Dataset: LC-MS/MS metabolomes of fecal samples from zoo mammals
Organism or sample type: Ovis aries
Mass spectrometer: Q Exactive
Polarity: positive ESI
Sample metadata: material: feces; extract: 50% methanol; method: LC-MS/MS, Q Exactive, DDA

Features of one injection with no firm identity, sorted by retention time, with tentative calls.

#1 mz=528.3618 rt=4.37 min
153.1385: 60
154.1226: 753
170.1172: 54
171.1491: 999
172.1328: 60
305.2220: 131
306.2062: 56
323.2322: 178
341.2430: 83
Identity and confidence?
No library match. Formula candidates: C27H50N3O7+, score 0.35. Fragments with one fitting formula: 172.1328 C9H18NO2+, 171.1491 C9H19N2O+, 170.1172 C9H16NO2+, 154.1226 C9H16NO+, 153.1385 C9H17N2+.

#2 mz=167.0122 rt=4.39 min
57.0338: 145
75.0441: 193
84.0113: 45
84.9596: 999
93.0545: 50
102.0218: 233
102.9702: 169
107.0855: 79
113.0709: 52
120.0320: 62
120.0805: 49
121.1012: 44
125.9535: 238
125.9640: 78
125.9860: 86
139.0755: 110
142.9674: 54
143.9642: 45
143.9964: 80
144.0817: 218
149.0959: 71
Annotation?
Likely calcium adduct ion: CaC5H7N2O2+.

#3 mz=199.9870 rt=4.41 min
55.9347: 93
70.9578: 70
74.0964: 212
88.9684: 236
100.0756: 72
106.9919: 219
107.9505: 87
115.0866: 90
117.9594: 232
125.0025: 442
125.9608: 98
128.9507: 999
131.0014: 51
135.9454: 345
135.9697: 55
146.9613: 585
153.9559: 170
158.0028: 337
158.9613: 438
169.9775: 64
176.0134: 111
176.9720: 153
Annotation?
Likely iron adduct ion: FeC5H8N2O3+.

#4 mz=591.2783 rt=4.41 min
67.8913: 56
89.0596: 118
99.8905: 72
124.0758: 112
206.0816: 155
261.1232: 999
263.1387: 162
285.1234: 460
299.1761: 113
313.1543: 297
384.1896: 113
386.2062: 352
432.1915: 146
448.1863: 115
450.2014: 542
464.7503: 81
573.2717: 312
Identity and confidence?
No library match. No confident formula. Fragments with one fitting formula: 124.0758 C7H10NO+, 89.0596 C4H9O2+.

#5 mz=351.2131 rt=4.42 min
81.0697: 78 (C6H9+)
93.0698: 71 (C7H9+)
95.0856: 170 (C7H11+)
97.1010: 76 (C7H13+)
99.0807: 56 (C6H11O+)
101.0595: 52 (C5H9O2+)
107.0855: 84 (C8H11+)
109.1013: 58 (C8H13+)
121.1015: 78 (C9H13+)
123.0804: 79 (C8H11O+)
125.0962: 57 (C8H13O+)
133.1013: 61 (C10H13+)
149.0962: 60 (C10H13O+)
151.1121: 56 (C10H15O+)
164.0703: 69
171.1173: 66 (C13H15+ loss of C5H17NaO5)
208.0960: 56
287.1990: 65 (C17H28NaO2+ loss of CH2O2 + H2O)
315.1985: 58
333.1684: 65
333.2057: 153
351.2142: 999 (C18H32NaO5+ precursor)
Annotation?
Best ion formula, uncertain: C18H32NaO5+. This ion alone may not settle the call.

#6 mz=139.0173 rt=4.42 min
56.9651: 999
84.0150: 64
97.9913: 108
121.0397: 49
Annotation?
Likely calcium adduct ion: CaC4H7N2O+.

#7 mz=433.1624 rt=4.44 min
175.0752: 414 (C11H11O2+)
357.2780: 130
379.1322: 149 (C26H19O3+ loss of 3 H2O)
392.3152: 70
397.1427: 533 (C26H21O4+ loss of 2 H2O)
415.1532: 999 (C26H23O5+ loss of H2O)
Best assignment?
Likely formula C26H24O6 ([M+H]+, ion C26H25O6+).

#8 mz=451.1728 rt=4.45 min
157.0606: 95
175.0753: 395 (C11H11O2+)
379.1329: 123 (C26H19O3+ loss of H8O4)
397.1429: 536 (C26H21O4+ loss of 3 H2O)
415.1534: 999 (C26H23O5+ loss of 2 H2O)
What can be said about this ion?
Best ion formula, uncertain: C26H27O7+. This ion alone may not settle the call.

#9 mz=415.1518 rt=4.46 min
86.0600: 48
116.1068: 48
121.0642: 18 (C8H9O+)
121.1007: 19 (C9H13+)
175.0751: 330 (C11H11O2+)
212.1645: 94
230.1744: 39
241.0861: 20 (C15H13O3+ loss of C11H10O2)
253.0851: 22 (C16H13O3+ loss of C10H10O2)
290.1012: 20
379.1330: 106 (C26H19O3+ loss of 2 H2O)
397.1429: 433 (C26H21O4+ loss of H2O)
415.1529: 999 (C26H23O5+ precursor)
Identity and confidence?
Best ion formula, uncertain: C26H23O5+.

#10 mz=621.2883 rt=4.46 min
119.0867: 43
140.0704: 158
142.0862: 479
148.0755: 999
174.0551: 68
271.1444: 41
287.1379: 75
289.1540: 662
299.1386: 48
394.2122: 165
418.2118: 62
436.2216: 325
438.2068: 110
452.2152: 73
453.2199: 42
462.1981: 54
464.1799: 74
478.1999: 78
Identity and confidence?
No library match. No confident formula. Fragments with one fitting formula: 142.0862 C7H12NO2+, 140.0704 C7H10NO2+.

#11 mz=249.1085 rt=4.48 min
81.0699: 77 (C6H9+ loss of C6H9NaO4)
83.0853: 21 (C6H11+ loss of C6H7NaO4)
93.0698: 40 (C7H9+ loss of C5H9NaO4)
95.0855: 98 (C7H11+ loss of C5H7NaO4)
105.0703: 21 (C8H9+ loss of C4H9NaO4)
107.0488: 20 (C7H7O+ loss of C5H11NaO3)
107.0856: 41 (C8H11+ loss of C4H7NaO4)
109.1013: 24 (C8H13+ loss of C4H5NaO4)
119.0854: 30 (C9H11+ loss of C3H7NaO4)
121.0648: 28 (C8H9O+ loss of C4H9NaO3)
121.1011: 41 (C9H13+ loss of C3H5NaO4)
125.9861: 24
133.1007: 22 (C10H13+ loss of C2H5NaO4)
135.0800: 39 (C9H11O+ loss of C3H7NaO3)
135.1170: 21 (C10H15+ loss of C2H3NaO4)
147.1167: 29 (C11H15+ loss of CH3NaO4)
149.0128: 20
184.9902: 22
189.1272: 21
193.1230: 19
231.1740: 26
249.1096: 999 (C12H18NaO4+ precursor)
Which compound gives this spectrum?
Likely formula C12H18O4 ([M+Na]+, ion C12H18NaO4+).

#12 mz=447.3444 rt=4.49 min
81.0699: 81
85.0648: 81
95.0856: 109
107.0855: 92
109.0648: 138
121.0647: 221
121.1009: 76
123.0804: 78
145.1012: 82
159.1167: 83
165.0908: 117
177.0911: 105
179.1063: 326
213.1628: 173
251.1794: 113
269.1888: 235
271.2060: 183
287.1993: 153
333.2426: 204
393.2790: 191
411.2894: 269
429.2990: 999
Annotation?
Best ion formula, uncertain: C28H47O4+. This scan alone may not settle the call.

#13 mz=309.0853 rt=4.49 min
263.0810: 999 (C16H11N2O2+ loss of CH2O2)
281.0916: 921 (C16H13N2O3+ loss of CO)
309.0863: 926 (C17H13N2O4+ precursor)
Which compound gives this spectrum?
[M+H]+ of C17H12N2O4; best candidate, uncertain: Flazin, O=C(O)c1cc2c([nH]c3ccccc32)c(-c2ccc(CO)o2)n1. Likely class: Harmala alkaloids.
Structure candidates for C17H12N2O4 [M+H]+, most likely first: Flazin, O=C(O)c1cc2c([nH]c3ccccc32)c(-c2ccc(CO)o2)n1 0.69 | other 0.31

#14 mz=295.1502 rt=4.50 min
81.0699: 127 (C6H9+)
83.0857: 38 (C6H11+)
93.0699: 97 (C7H9+)
95.0854: 130 (C7H11+)
107.0855: 98 (C8H11+ loss of C6H13NaO5)
109.1013: 56 (C8H13+ loss of C6H11NaO5)
119.0857: 57 (C9H11+ loss of C5H13NaO5)
121.1011: 108 (C9H13+ loss of C5H11NaO5)
123.0807: 37 (C8H11O+ loss of C6H13NaO4)
133.1015: 57 (C10H13+ loss of C4H11NaO5)
135.1163: 78 (C10H15+ loss of C4H9NaO5)
149.0963: 45 (C10H13O+ loss of C4H11NaO4)
149.1325: 39 (C11H17+ loss of C3H7NaO5)
165.0909: 41 (C10H13O2+ loss of C4H11NaO3)
168.1019: 46
212.9761: 100
230.9865: 50
259.1692: 95
267.1013: 34
277.1809: 39
277.2155: 52
295.1506: 999 (C14H24NaO5+ precursor)
Which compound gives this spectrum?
Best ion formula, uncertain: C14H24NaO5+. This ion alone may not settle the call.

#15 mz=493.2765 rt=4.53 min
95.0854: 48 (C7H11+)
133.1010: 51 (C10H13+)
199.1475: 44 (C15H19+)
271.1687: 999 (C18H23O2+)
287.1631: 103 (C18H23O3+)
315.1584: 74 (C19H23O4+ loss of C8H18O4)
475.2692: 106 (C27H39O7+ loss of H2O)
493.2729: 198
What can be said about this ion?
Best ion formula, uncertain: C27H41O8+. This scan alone may not settle the call.

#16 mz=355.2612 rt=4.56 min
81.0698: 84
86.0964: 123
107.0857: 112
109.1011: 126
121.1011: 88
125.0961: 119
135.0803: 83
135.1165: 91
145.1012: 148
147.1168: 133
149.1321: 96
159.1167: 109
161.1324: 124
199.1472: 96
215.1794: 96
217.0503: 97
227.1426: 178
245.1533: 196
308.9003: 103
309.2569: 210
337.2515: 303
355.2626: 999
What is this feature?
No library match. No confident formula. Precursor loses H2O to 337.2515, CH2O2 to 309.2569. Fragments with one fitting formula: 161.1324 C12H17+, 159.1167 C12H15+, 149.1321 C11H17+, 147.1168 C11H15+, 145.1012 C11H13+, 135.1165 C10H15+, 135.0803 C9H11O+, 125.0961 C8H13O+, 121.1011 C9H13+, 109.1011 C8H13+, 107.0857 C8H11+, 86.0964 C5H12N+, 81.0698 C6H9+. Possible markers: 86.0964 (leucine or isoleucine immonium).

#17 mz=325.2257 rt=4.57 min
84.0807: 71 (C5H10N+)
86.0963: 999 (C5H12N+)
91.0541: 464 (C7H7+ benzyl/tropylium)
121.1011: 42 (C9H13+)
133.1014: 49 (C10H13+ loss of C11H16N2O)
147.1169: 49 (C11H15+ loss of C10H14N2O)
161.0957: 42 (C11H13O+ loss of C10H16N2)
175.1114: 55 (C12H15O+ loss of C9H14N2)
233.1645: 433 (C14H21N2O+ loss of C7H8)
237.1633: 47 (C18H21+ loss of C3H8N2O)
255.1738: 107 (C18H23O+ loss of C3H6N2)
272.2010: 54 (C18H26NO+ loss of C3H3N)
273.1843: 152
290.2111: 70
325.2276: 123 (C21H29N2O+ precursor)
Annotation?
Likely Denatonium, CC[N+](CC)(CC(=O)Nc1c(C)cccc1C)Cc1ccccc1 (C21H29N2O, [M]+).
Structure candidates for C21H29N2O [M]+, most likely first: Denatonium, CC[N+](CC)(CC(=O)Nc1c(C)cccc1C)Cc1ccccc1 0.83 | other 0.17

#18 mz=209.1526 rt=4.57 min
81.0698: 102 (C6H9+ loss of C7H12O2)
84.9596: 793
95.0854: 239 (C7H11+ loss of C6H10O2)
102.9702: 131
107.0854: 226 (C8H11+ loss of C5H10O2)
109.1011: 128 (C8H13+ loss of C5H8O2)
121.0650: 110 (C8H9O+ loss of C5H12O)
121.1010: 137 (C9H13+ loss of C4H8O2)
125.0959: 82 (C8H13O+ loss of C5H8O)
125.9861: 255
133.1012: 85 (C10H13+ loss of C3H8O2)
135.0231: 330
143.9967: 238
147.1168: 97 (C11H15+ loss of C2H6O2)
149.1324: 151 (C11H17+ loss of C2H4O2)
151.1117: 899 (C10H15O+ loss of C3H6O)
153.0337: 130
163.1482: 129 (C12H19+ loss of CH2O2)
173.0390: 203
173.1324: 183 (C13H17+ loss of 2 H2O)
191.1428: 999 (C13H19O+ loss of H2O)
209.1532: 283 (C13H21O2+ precursor)
Identity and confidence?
Likely formula C13H20O2 ([M+H]+, ion C13H21O2+).
Structure candidates for C13H20O2 [M+H]+, most likely first: CC(=O)C=CC12OC1(C)CCCC2(C)C 0.10 | 3,3,5-trimethyl-4-[(E)-3-oxobut-1-enyl]cyclohexan-1-one, CC(=O)C=CC1C(C)CC(=O)CC1(C)C 0.06 | other 0.84

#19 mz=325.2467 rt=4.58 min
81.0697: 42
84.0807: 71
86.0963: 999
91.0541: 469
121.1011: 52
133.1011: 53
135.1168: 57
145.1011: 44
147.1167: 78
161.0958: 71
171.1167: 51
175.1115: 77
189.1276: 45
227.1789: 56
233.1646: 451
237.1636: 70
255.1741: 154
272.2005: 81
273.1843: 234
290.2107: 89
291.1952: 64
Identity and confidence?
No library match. Formula candidates: C18H33N2O3+, score 0.13. Fragments with one fitting formula: 147.1167 C11H15+, 135.1168 C10H15+, 133.1011 C10H13+, 121.1011 C9H13+, 91.0541 C7H7+, 86.0963 C5H12N+, 84.0807 C5H10N+. Possible markers: 91.0541 (benzyl or tropylium), 86.0963 (leucine or isoleucine immonium).

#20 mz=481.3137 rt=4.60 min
85.0647: 349 (C5H9O+)
95.0493: 115 (C6H7O+)
107.0855: 116 (C8H11+)
109.0647: 348 (C7H9O+)
113.0597: 477 (C6H9O2+)
126.0219: 145
159.1170: 159 (C12H15+)
161.0964: 115 (C11H13O+)
171.1168: 149 (C13H15+)
251.1792: 224 (C19H23+)
267.1742: 369
269.1895: 483
285.1846: 999
287.1995: 260 (C19H27O2+ loss of C8H18O5)
303.1947: 716 (C19H27O3+ loss of C8H18O4)
305.2109: 534 (C19H29O3+ loss of C8H16O4)
315.2317: 450 (C21H31O2+ loss of C6H14O5)
321.2052: 292 (C19H29O4+ loss of C8H16O3)
409.2724: 137 (C27H37O3+ loss of H8O4)
427.2830: 146 (C27H39O4+ loss of 3 H2O)
445.2940: 121 (C27H41O5+ loss of 2 H2O)
463.3062: 236 (C27H43O6+ loss of H2O)
Identity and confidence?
The ion is C27H45O7+. Likely class: Steroids and steroid derivatives.

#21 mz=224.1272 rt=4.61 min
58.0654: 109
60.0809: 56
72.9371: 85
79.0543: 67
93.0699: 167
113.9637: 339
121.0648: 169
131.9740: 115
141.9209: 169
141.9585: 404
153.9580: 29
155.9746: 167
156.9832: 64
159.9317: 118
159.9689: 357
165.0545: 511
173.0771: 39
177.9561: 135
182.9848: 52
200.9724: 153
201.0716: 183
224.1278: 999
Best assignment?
Best ion formula, uncertain: C12H18NO3+. This ion alone may not settle the call. Some main peaks are unassigned, so the spectrum may be mixed.

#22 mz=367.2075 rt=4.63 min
57.0337: 13 (C3H5O+)
59.0494: 280 (C3H7O+)
69.0700: 14 (C5H9+)
95.0853: 25 (C7H11+)
109.1011: 25 (C8H13+)
117.0911: 26 (C6H13O2+)
133.1010: 19 (C10H13+)
151.0748: 13 (C9H11O2+)
209.1143: 12 (C10H18NaO3+ loss of C8H14O3)
229.0755: 12
232.7659: 11
247.0862: 38
268.2807: 11
285.0997: 15
303.1114: 23
327.0770: 15
334.0258: 12
343.0851: 23
349.1971: 153 (C18H30NaO5+ loss of H2O)
367.2086: 999 (C18H32NaO6+ precursor)
What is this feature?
Best ion formula, uncertain: C18H32NaO6+.
